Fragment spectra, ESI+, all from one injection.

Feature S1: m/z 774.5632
**MAJOR (over 33%)** 774.5602 [C42H81NO9P+ precursor] / 756.5497 [C42H79NO8P+]
**MODERATE (8 to 33%)** 184.0725 [C5H15NO4P+]
**MINOR (up to 8%)** 772.0838 / 754.1270 / 615.4880 / 580.4311
Probably PC 34:2;O, C42H80NO9P, as [M+H]+. It comes off at 4.3 min.

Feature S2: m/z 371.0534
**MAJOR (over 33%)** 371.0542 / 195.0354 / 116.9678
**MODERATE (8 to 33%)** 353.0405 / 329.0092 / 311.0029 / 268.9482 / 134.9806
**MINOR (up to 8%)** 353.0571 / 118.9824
Likely metal adduct ion. It comes off at 7.8 min.

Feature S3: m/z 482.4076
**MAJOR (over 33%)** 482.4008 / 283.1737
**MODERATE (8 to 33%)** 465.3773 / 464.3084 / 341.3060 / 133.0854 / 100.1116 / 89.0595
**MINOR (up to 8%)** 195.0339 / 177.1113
By mass alone: 100.1116 C6H14N+, 89.0595 C4H9O2+. Formula: undetermined. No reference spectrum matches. It comes off at 3.0 min.

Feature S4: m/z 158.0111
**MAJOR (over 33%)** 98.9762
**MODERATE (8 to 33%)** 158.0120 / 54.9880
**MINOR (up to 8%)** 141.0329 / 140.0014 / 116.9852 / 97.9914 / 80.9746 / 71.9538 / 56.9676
Likely inorganic or metal-containing ion. It comes off at 18.1 min.

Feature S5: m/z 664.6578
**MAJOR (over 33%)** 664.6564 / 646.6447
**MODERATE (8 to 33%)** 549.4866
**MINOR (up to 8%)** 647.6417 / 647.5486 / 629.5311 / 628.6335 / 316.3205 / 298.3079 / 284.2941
Ion formula probably C43H86NO3+. This scan alone may not settle the call. It comes off at 8.9 min.

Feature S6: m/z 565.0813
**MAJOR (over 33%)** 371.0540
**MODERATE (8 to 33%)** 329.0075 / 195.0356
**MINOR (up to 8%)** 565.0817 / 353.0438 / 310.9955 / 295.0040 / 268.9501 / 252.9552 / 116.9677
Formula candidates: C27H22N2O8PS+ 0.13. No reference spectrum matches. It comes off at 8.8 min.

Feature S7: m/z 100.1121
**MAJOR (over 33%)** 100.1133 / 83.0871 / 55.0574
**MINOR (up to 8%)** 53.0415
Ion formula C6H14N+; adduct and structure open. It comes off at 18.0 min.

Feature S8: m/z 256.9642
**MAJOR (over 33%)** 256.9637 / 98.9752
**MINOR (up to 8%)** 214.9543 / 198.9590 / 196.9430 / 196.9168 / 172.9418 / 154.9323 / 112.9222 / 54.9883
Likely inorganic or metal-containing ion. It comes off at 18.3 min.

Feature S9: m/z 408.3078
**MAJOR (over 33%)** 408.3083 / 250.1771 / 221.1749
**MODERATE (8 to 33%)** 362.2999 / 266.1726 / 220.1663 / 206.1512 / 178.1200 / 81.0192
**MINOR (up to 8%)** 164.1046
Formula candidates: C22H43NNaO4+ 0.08. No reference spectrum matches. It comes off at 3.3 min.

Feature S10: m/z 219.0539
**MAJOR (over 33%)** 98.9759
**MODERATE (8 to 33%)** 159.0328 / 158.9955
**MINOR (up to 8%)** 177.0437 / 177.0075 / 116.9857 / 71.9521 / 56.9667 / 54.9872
Likely metal adduct ion. It comes off at 18.1 min.

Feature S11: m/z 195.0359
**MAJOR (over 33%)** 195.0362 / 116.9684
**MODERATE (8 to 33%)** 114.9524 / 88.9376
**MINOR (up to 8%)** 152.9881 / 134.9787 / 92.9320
Likely inorganic or metal-containing ion. It comes off at 4.3 min.

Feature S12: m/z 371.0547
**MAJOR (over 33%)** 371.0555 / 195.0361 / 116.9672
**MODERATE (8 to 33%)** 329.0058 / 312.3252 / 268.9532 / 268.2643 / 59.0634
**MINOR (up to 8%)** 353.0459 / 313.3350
Likely metal adduct ion. It comes off at 4.8 min.

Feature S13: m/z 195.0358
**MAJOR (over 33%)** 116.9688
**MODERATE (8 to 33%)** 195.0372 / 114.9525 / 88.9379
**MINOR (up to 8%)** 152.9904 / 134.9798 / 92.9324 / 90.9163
Likely inorganic or metal-containing ion. It comes off at 8.4 min.

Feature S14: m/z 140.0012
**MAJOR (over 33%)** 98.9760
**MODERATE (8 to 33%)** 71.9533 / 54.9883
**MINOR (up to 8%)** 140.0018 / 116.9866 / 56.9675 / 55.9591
Likely inorganic or metal-containing ion. It comes off at 18.2 min.

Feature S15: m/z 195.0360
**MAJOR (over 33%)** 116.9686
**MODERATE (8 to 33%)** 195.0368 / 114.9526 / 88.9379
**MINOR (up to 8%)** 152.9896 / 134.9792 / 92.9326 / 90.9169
Likely inorganic or metal-containing ion. It comes off at 11.5 min.

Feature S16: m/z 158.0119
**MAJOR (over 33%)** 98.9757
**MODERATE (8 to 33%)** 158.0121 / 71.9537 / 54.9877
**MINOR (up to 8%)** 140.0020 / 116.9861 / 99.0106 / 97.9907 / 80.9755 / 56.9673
Likely inorganic or metal-containing ion. It comes off at 18.3 min.

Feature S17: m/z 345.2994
**MAJOR (over 33%)** 328.0806 / 327.2885 [C20H39O3+]
**MODERATE (8 to 33%)** 345.2998 [C20H41O4+ precursor] / 253.2524 [C17H33O+] / 95.0869
**MINOR (up to 8%)** 271.2567 / 262.9791 / 85.1024 [C6H13+] / 71.0868 [C5H11+] / 57.0717
Tentatively the lipid MG 17:0 (C20H40O4, [M+H]+). This scan alone may not settle the call. It comes off at 3.2 min.

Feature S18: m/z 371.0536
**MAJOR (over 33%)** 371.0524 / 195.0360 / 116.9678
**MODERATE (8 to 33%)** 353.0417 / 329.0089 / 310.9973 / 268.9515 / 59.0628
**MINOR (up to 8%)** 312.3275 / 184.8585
Likely metal adduct ion. It comes off at 4.5 min.

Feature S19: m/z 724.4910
**MAJOR (over 33%)** 724.4893 [C40H71NO8P+ precursor] / 535.4696 [C34H63O4+]
**MODERATE (8 to 33%)** 665.4135 [C37H62O8P+] / 595.4843 [C36H68O4P+] / 583.4682
**MINOR (up to 8%)** 595.4702 / 595.4551 / 541.4347 / 519.4406 [C33H59O4+] / 184.0734 [C5H15NO4P+]
Ion formula probably C40H71NO8P+. It comes off at 4.9 min.

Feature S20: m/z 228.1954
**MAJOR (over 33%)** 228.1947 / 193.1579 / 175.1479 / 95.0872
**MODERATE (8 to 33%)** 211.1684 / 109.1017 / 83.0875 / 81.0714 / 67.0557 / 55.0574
Ion formula C13H26NO2+; adduct and structure open. It comes off at 3.4 min.

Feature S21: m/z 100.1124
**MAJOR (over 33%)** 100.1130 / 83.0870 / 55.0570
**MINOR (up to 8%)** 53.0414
Ion formula C6H14N+; adduct and structure open. It comes off at 11.9 min.

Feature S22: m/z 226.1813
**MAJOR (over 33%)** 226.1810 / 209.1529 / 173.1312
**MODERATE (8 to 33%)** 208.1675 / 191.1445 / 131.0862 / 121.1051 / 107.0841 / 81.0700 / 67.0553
Ion formula C13H24NO2+; adduct and structure open. This scan alone may not settle the call. It comes off at 3.4 min.

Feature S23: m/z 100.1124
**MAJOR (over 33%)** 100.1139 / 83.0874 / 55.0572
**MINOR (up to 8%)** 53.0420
Ion formula C6H14N+; adduct and structure open. It comes off at 3.0 min.

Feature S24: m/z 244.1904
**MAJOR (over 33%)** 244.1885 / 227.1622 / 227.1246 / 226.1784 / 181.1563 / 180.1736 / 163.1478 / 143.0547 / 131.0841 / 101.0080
Formula: undetermined. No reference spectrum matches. It comes off at 3.1 min.

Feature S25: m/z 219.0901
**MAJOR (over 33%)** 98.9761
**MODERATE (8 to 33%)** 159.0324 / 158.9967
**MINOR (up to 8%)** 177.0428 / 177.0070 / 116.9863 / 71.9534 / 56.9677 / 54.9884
Likely metal adduct ion. It comes off at 18.6 min.

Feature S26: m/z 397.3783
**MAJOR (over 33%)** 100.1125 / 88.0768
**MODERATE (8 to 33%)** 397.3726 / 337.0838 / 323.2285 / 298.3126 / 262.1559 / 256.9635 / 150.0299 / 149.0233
Ion formula probably C24H49N2O2+. This scan alone may not settle the call. It comes off at 3.7 min.

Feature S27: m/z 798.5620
**MAJOR (over 33%)** 798.5589 [C42H82NNaO9P+ precursor]
**MODERATE (8 to 33%)** 780.5507 [C42H80NNaO8P+] / 739.4863 [C39H73NaO9P+] / 184.0730
**MINOR (up to 8%)** 781.5344 / 683.5629 / 657.5010 / 639.5007 / 615.4957 / 609.4904
Ion formula probably C42H82NNaO9P+. Likely class: Glycerophospholipids. This ion alone may not settle the call. It comes off at 5.0 min.

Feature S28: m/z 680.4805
**MAJOR (over 33%)** 663.4507 [C42H64O4P+] / 607.3886 [C38H56O4P+]
**MODERATE (8 to 33%)** 680.4764 [C42H67NO4P+ precursor] / 551.3264 [C34H48O4P+] / 495.2654 [C30H40O4P+]
**MINOR (up to 8%)** 439.2020 [C26H32O4P+] / 383.1402 / 100.1132
[M+NH4]+ of C42H63O4P, probably Tris(2,4-di-tert-butylphenyl)phosphate, CC(C)(C)c1ccc(OP(=O)(Oc2ccc(C(C)(C)C)cc2C(C)(C)C)Oc2ccc(C(C)(C)C)cc2C(C)(C)C)c(C(C)(C)C)c1. It comes off at 7.8 min.
Chance of each structure for C42H63O4P [M+NH4]+: Tris(2,4-di-tert-butylphenyl)phosphate, CC(C)(C)c1ccc(OP(=O)(Oc2ccc(C(C)(C)C)cc2C(C)(C)C)Oc2ccc(C(C)(C)C)cc2C(C)(C)C)c(C(C)(C)C)c1: 0.73; tris(3,5-ditert-butylphenyl) phosphate, CC(C)(C)c1cc(OP(=O)(Oc2cc(C(C)(C)C)cc(C(C)(C)C)c2)Oc2cc(C(C)(C)C)cc(C(C)(C)C)c2)cc(C(C)(C)C)c1: 0.04; something else: 0.23

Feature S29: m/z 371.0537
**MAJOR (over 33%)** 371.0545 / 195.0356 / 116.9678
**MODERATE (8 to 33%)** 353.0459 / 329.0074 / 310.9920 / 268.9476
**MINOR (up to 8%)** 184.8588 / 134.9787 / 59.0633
Likely metal adduct ion. It comes off at 8.8 min.

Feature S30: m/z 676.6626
**MAJOR (over 33%)** 676.6569 [C44H86NO3+ precursor] / 658.6485 [C44H84NO2+]
**MODERATE (8 to 33%)** 640.6392 [C44H82NO+] / 292.2992 [C20H38N+]
**MINOR (up to 8%)** 578.6647 / 310.3119 [C20H40NO+] / 282.2786 / 278.2854 / 266.2849 / 59.0624
Tentatively the lipid Cer 44:2;O2 (C44H85NO3, [M+H]+). It comes off at 8.8 min.

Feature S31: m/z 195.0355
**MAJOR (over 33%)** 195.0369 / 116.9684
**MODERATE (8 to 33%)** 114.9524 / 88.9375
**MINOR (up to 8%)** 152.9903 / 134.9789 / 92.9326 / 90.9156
Likely inorganic or metal-containing ion. It comes off at 7.9 min.

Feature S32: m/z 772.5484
**MAJOR (over 33%)** 772.5455 [C42H79NO9P+ precursor]
**MODERATE (8 to 33%)** 754.5397 [C42H77NO8P+] / 184.0730 [C5H15NO4P+]
**MINOR (up to 8%)** 770.1175 / 770.0793 / 631.5183 / 631.4811 / 613.5033
Tentatively the lipid PC 34:3;O (C42H78NO9P, [M+H]+). This ion alone may not settle the call. It comes off at 4.4 min.

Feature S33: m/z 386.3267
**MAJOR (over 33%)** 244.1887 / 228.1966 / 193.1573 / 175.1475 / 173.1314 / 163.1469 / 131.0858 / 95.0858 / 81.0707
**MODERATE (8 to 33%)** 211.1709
By mass alone: 131.0858 C10H11+, 95.0858 C7H11+, 81.0707 C6H9+. Formula: undetermined. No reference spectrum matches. It comes off at 3.4 min.

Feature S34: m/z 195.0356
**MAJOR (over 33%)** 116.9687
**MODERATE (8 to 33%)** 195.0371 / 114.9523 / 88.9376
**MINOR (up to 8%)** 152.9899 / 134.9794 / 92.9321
Likely inorganic or metal-containing ion. It comes off at 8.2 min.

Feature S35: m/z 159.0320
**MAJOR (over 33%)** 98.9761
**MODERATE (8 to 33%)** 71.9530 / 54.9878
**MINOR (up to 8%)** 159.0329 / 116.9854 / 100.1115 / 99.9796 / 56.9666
Likely inorganic or metal-containing ion. It comes off at 18.3 min.

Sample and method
Organism: Homo sapiens
Strain: HepG2
Material: cultured liver cells
Method: positive mode QTOF
Title: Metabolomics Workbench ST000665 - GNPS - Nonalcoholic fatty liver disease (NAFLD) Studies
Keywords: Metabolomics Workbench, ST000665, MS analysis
